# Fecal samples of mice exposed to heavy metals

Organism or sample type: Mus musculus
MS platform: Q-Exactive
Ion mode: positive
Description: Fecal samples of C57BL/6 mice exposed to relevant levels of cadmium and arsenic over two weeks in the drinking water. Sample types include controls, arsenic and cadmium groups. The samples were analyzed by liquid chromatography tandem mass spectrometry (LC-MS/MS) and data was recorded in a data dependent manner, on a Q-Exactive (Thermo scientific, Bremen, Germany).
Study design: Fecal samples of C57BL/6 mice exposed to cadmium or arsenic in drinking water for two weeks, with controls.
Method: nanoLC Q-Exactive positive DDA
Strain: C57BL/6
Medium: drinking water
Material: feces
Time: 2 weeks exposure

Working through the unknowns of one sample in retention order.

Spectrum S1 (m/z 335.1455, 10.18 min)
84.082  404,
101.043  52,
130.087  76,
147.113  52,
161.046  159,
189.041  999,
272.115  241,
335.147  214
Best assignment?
Fragment formulas: 272.115 C13H22NOS2+, 189.041 C8H13OS2+, 161.046 C7H13S2+, 130.087 C6H12NO2+, 101.043 C5H9S+, 84.082 C5H10N+. [M+H]+ of C14H26N2O3S2, probably Lipoyllysine, NC(CCCCNC(=O)CCCCC1CCSS1)C(=O)O. Class: Dithiolanes. Estimated probability 0.72.
Structure candidates for C14H26N2O3S2 [M+H]+, most likely first: Lipoyllysine, NC(CCCCNC(=O)CCCCC1CCSS1)C(=O)O (0.72); 6-amino-2-[5-(dithiolan-3-yl)pentanoylamino]hexanoic acid, NCCCCC(NC(=O)CCCCC1CCSS1)C(=O)O (0.04); something else (0.24)

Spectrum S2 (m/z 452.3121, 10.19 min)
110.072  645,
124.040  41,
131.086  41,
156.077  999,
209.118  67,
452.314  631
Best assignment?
Ion formula probably C24H42N3O5+. This scan alone may not settle the call. Estimated probability 0.88.

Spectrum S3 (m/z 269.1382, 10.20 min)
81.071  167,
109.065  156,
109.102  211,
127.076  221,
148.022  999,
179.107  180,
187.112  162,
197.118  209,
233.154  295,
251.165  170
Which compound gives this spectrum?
The ion is C14H21O5+. This scan alone may not settle the call. Estimated probability 0.95.
